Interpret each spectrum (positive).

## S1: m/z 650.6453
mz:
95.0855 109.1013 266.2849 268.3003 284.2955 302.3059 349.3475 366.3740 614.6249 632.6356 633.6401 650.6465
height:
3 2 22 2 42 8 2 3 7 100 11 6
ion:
- - [C18H36N+] - [C18H38NO+] [C18H40NO2+] - - [C42H80NO+] [C42H82NO2+] - [precursor]
Result: Tentatively the lipid Cer 42:1;O2 (C42H83NO3, [M+H]+). tR 1486 s.

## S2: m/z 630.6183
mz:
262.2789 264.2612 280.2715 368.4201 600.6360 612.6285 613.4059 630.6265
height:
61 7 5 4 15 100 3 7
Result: Reads as inorganic or metal-containing ion. tR 1477 s.

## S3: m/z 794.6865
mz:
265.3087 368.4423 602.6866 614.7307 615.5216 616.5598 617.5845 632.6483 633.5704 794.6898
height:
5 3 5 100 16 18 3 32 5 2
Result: Best ion formula, uncertain: C48H92NO7+. A better scan would help confirm this. Much of the strong signal is not assigned to this ion. tR 1464 s.

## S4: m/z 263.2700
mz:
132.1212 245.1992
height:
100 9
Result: Best ion formula, uncertain: C14H35N2O2+. A better scan would help confirm this. Much of the strong signal is not assigned to this ion. tR 1481 s.

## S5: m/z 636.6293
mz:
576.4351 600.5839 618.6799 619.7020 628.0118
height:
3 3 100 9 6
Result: Ion formula C41H82NO3+; adduct and structure open. A better scan would help confirm this. Much of the strong signal is not assigned to this ion. tR 1496 s.

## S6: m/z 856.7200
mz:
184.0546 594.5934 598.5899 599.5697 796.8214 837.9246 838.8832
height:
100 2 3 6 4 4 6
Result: Best ion formula, uncertain: C50H99NO7P+. A better scan would help confirm this. Much of the strong signal is not assigned to this ion. tR 1499 s.

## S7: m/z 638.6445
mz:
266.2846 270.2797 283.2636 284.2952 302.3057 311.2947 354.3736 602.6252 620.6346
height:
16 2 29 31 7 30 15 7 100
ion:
[C18H36N+] - [C18H35O2+] [C18H38NO+] [C18H40NO2+] [C20H39O2+] [C23H48NO+] [C41H80NO+] [C41H82NO2+]
Result: Probably Cer 41:0;O2, C41H83NO3, as [M+H]+. tR 1515 s.

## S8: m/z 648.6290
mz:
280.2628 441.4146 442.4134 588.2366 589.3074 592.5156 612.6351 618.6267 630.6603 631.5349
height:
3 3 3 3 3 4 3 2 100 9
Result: Best ion formula, uncertain: C42H82NO3+. A better scan would help confirm this. tR 1478 s.

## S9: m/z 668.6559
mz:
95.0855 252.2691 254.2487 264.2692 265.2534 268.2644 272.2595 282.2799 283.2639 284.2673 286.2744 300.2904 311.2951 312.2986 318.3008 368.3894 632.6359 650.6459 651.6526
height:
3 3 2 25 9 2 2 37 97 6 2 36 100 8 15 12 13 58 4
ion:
- - - [C18H34N+] [C18H33O+] - - [C18H36NO+] [C18H35O2+] - - [C18H38NO2+] [C20H39O2+] - [C18H40NO3+] [C24H50NO+] [C42H82NO2+] [C42H84NO3+] -
Result: Probably Cer 42:0;O3, C42H85NO4, as [M+H]+. tR 1493 s.

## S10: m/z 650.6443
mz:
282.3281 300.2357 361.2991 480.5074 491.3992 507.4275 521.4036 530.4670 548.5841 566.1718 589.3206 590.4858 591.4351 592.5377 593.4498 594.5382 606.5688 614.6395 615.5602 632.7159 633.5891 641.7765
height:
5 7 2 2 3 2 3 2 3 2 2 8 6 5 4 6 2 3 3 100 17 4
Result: Ion formula C42H84NO3+; adduct and structure open. A better scan would help confirm this. tR 1527 s.

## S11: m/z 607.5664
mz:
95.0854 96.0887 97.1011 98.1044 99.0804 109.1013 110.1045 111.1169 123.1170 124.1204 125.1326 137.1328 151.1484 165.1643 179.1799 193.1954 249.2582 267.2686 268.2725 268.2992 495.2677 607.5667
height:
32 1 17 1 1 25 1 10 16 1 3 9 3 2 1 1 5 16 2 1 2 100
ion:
[C7H11+] - [C7H13+] - - [C8H13+] - [C8H15+] [C9H15+] - [C9H17+] [C10H17+] [C11H19+] [C12H21+] - - [C18H33+] [C18H35O+] - - - [precursor]
Result: Ion formula C39H75O4+; adduct and structure open. tR 1503 s.

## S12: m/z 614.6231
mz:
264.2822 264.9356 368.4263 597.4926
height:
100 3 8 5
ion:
- - [C25H54N+] -
Result: Best ion formula, uncertain: C42H80NO+. This ion alone may not settle the call. tR 1521 s.

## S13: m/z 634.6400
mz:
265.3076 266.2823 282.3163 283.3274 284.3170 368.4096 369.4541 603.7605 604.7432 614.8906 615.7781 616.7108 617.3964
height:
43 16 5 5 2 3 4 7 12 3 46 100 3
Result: Best ion formula, uncertain: C42H82NO2+. The selected precursor is its M+2 isotope peak. tR 1520 s.

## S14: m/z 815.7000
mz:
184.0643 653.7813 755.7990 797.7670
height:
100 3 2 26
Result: Probably SM 42:1;O2, C47H95N2O6P, as [M+H]+. tR 1479 s.

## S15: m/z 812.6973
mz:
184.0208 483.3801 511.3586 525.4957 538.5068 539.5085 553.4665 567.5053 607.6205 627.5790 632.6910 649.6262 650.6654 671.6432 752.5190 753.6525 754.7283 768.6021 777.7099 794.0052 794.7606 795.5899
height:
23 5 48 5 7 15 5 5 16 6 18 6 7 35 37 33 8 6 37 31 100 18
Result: Ion formula C48H94NO8+; adduct and structure open. A better scan would help confirm this. tR 1476 s.

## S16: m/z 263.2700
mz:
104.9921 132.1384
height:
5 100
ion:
- [C7H18NO+]
Result: Best ion formula, uncertain: C14H35N2O2+. tR 1514 s.

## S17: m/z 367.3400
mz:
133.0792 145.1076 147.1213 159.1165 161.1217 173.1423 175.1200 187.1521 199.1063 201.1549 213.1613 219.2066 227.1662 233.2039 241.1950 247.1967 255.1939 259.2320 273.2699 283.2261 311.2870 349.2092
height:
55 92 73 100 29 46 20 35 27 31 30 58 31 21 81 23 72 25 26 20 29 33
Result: Small ions: 159.1165 C12H15+. No formula scored well. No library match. tR 1528 s.

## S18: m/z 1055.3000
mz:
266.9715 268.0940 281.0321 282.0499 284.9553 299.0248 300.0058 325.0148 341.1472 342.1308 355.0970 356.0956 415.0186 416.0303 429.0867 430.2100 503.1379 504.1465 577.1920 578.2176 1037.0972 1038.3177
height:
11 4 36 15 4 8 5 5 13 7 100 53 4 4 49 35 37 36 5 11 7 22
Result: Reads as siloxane background ion. A better scan would help confirm this. tR 1506 s.

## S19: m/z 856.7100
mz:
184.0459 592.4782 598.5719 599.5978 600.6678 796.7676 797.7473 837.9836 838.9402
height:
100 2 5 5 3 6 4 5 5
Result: Best ion formula, uncertain: C50H99NO7P+. A better scan would help confirm this. tR 1485 s.

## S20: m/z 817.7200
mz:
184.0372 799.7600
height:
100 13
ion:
[C4H11NO5P+] -
Result: Best ion formula, uncertain: C47H98N2O6P+. A better scan would help confirm this. tR 1471 s.

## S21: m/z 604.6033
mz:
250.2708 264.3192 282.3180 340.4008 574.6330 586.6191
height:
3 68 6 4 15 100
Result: Best ion formula, uncertain: C40H78NO2+. A better scan would help confirm this. Much of the strong signal is not assigned to this ion. tR 1470 s.

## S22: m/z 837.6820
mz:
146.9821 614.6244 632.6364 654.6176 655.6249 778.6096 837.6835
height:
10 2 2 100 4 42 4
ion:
[C2H5NaO4P+] - - - - [C44H86NNaO6P+] [precursor]
Result: Probably SM 42:1;O2, C47H95N2O6P, as [M+Na]+. tR 1461 s.

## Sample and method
Source: Homo sapiens
Acquired on: LTQ Velos ETD
This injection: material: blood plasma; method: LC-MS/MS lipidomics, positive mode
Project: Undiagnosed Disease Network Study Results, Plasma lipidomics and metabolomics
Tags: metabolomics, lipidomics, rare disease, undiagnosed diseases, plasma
